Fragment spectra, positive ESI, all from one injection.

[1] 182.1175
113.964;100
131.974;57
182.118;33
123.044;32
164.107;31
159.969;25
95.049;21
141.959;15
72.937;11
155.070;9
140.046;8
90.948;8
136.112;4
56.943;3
Ion formula probably C10H16NO2+. Some main peaks are unassigned, so the spectrum may be mixed. Observed at 157 s.

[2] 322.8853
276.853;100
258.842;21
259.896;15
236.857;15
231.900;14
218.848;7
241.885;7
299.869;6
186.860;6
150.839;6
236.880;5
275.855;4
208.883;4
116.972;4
Reads as inorganic or metal-containing ion. (p = 0.80). Observed at 713 s.

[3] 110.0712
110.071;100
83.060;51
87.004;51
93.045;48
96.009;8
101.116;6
Likely formula C5H7N3 ([M+H]+, ion C5H8N3+). (p = 0.86). Observed at 14 s.
Peaks:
  110.071 = C5H8N3+ precursor
  93.045 = C5H5N2+ (NH3 lost)
  83.060 = C4H7N2+ (HCN lost)

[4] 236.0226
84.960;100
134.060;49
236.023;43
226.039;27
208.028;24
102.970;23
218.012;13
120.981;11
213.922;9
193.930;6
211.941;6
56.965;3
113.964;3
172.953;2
Mass differences fit H2O to 218.012, CO to 208.028. Ranked ion formulas (unconfirmed): C8H12ClNO3P+ (57% of fragment height). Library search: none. Observed at 41 s.

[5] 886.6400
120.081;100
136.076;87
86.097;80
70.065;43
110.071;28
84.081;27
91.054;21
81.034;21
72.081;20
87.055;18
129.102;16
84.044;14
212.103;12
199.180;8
Fragments with one fitting formula: 136.076 C8H10NO+, 129.102 C6H13N2O+, 120.081 C8H10N+, 91.054 C7H7+, 87.055 C3H7N2O+, 86.097 C5H12N+, 84.081 C5H10N+, 84.044 C4H6NO+, 81.034 C5H5O+, 72.081 C4H10N+, 70.065 C4H8N+. Formula: undetermined. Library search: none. Observed at 270 s.

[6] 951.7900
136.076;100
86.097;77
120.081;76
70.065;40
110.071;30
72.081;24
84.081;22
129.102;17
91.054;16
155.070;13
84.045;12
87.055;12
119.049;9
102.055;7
Fragments with one fitting formula: 155.070 C8H11O3+, 136.076 C8H10NO+, 129.102 C6H13N2O+, 120.081 C8H10N+, 110.071 C5H8N3+, 102.055 C4H8NO2+, 91.054 C7H7+, 87.055 C3H7N2O+, 86.097 C5H12N+, 84.081 C5H10N+, 84.045 C4H6NO+, 72.081 C4H10N+, 70.065 C4H8N+. Formula: undetermined. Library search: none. Observed at 269 s.

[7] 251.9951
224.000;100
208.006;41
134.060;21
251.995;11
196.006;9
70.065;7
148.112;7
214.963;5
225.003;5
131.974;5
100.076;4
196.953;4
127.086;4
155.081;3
Mass differences fit CO to 224.000, CO2 to 208.006. Ranked ion formulas (unconfirmed): C10H6NO5S+ (51% of fragment height). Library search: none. Observed at 41 s.

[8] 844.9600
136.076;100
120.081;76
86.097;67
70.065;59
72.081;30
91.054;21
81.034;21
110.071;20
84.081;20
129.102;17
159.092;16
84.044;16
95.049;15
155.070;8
Fragments with one fitting formula: 159.092 C10H11N2+, 120.081 C8H10N+, 110.071 C5H8N3+, 91.054 C7H7+, 86.097 C5H12N+, 84.081 C5H10N+, 84.044 C4H6NO+, 81.034 C5H5O+, 72.081 C4H10N+, 70.065 C4H8N+. Formula: undetermined. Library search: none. Observed at 287 s.

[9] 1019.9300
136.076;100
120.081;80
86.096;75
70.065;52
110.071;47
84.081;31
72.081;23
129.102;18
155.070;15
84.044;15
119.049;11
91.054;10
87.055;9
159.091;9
Fragments with one fitting formula: 159.091 C10H11N2+, 155.070 C8H11O3+, 136.076 C8H10NO+, 129.102 C6H13N2O+, 120.081 C8H10N+, 110.071 C5H8N3+, 91.054 C7H7+, 87.055 C3H7N2O+, 86.096 C5H12N+, 84.081 C5H10N+, 84.044 C4H6NO+, 72.081 C4H10N+, 70.065 C4H8N+. Formula: undetermined. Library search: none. Observed at 276 s.

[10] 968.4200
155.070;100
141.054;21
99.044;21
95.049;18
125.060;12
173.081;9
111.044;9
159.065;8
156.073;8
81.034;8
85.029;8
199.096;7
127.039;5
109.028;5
Fragments with one fitting formula: 125.060 C7H9O2+, 95.049 C6H7O+, 85.029 C4H5O2+, 81.034 C5H5O+. Formula: undetermined. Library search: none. Observed at 328 s.

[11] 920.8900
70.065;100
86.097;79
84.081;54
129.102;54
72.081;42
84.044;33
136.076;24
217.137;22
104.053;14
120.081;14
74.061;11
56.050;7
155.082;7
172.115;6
Fragments with one fitting formula: 155.082 C7H11N2O2+, 136.076 C8H10NO+, 129.102 C6H13N2O+, 120.081 C8H10N+, 86.097 C5H12N+, 84.081 C5H10N+, 84.044 C4H6NO+, 74.061 C3H8NO+, 72.081 C4H10N+, 70.065 C4H8N+, 56.050 C3H6N+. Formula: undetermined. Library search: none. Observed at 245 s.

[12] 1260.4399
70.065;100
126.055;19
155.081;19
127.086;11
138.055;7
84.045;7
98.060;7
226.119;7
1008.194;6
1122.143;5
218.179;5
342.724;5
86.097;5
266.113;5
Fragments with one fitting formula: 155.081 C7H11N2O2+, 126.055 C6H8NO2+, 98.060 C5H8NO+, 84.045 C4H6NO+, 70.065 C4H8N+. Formula: undetermined. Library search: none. Observed at 145 s.

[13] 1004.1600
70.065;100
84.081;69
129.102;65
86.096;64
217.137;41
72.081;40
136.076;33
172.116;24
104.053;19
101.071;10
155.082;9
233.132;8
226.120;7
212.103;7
Fragments with one fitting formula: 136.076 C8H10NO+, 129.102 C6H13N2O+, 101.071 C4H9N2O+, 86.096 C5H12N+, 84.081 C5H10N+, 72.081 C4H10N+, 70.065 C4H8N+. Formula: undetermined. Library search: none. Observed at 237 s.

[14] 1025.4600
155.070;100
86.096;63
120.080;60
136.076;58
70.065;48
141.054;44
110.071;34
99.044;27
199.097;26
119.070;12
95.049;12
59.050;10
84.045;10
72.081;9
Fragments with one fitting formula: 155.070 C8H11O3+, 136.076 C8H10NO+, 120.080 C8H10N+, 119.070 C5H11O3+, 99.044 C5H7O2+, 86.096 C5H12N+, 84.045 C4H6NO+, 72.081 C4H10N+, 70.065 C4H8N+, 59.050 C3H7O+. Formula: undetermined. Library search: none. Observed at 344 s.

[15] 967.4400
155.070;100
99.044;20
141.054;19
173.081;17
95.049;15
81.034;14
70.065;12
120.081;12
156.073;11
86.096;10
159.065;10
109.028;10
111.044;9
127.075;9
Fragments with one fitting formula: 120.081 C8H10N+, 111.044 C6H7O2+, 99.044 C5H7O2+, 95.049 C6H7O+, 86.096 C5H12N+, 81.034 C5H5O+, 70.065 C4H8N+. Formula: undetermined. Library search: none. Observed at 302 s.

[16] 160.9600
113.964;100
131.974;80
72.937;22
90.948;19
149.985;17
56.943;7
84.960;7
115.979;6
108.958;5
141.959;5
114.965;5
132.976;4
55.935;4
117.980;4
Reads as inorganic or metal-containing ion. (p = 0.80). Observed at 742 s.

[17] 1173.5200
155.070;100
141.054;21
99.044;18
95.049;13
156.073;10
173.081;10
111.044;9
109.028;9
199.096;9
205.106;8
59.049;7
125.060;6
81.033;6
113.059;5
Fragments with one fitting formula: 125.060 C7H9O2+, 109.028 C6H5O2+, 99.044 C5H7O2+, 95.049 C6H7O+, 81.033 C5H5O+, 59.049 C3H7O+. Formula: undetermined. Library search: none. Observed at 318 s.

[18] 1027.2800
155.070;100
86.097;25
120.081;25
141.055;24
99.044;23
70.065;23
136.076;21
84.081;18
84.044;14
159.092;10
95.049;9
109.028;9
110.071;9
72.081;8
Fragments with one fitting formula: 159.092 C10H11N2+, 141.055 C7H9O3+, 136.076 C8H10NO+, 120.081 C8H10N+, 110.071 C5H8N3+, 109.028 C6H5O2+, 95.049 C6H7O+, 86.097 C5H12N+, 84.081 C5H10N+, 84.044 C4H6NO+, 72.081 C4H10N+, 70.065 C4H8N+. Formula: undetermined. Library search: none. Observed at 309 s.

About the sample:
Sample origin: Homo sapiens
Mass spectrometer: Q Exactive
Preparation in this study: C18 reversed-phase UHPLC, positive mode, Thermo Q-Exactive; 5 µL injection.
Time: 12:00
Method: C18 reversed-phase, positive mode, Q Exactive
Project: SEED - - part 1 Jan 2018
Keywords: SEED, Human
